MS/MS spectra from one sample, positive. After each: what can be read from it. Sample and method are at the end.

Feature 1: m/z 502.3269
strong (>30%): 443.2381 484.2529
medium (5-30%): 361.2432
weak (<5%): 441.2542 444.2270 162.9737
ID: Tentative composition C26H49NO6P+. This scan alone may not settle the call. Retention time: 409 s.

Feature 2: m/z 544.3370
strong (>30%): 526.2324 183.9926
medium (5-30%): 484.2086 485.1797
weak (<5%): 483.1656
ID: The ion is C28H51NO7P+. This scan alone may not settle the call. Much of the strong signal is not assigned to this ion. Retention time: 409 s.

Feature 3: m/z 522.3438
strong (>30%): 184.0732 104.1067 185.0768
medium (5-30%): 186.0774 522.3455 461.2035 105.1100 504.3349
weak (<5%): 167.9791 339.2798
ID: Probably LPC 18:2, C26H50NO7P, as [M+H]+. The selected precursor is its M+2 isotope peak. Retention time: 415 s.

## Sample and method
Sample origin: Homo sapiens
Acquired on: LTQ Velos ETD
Sample: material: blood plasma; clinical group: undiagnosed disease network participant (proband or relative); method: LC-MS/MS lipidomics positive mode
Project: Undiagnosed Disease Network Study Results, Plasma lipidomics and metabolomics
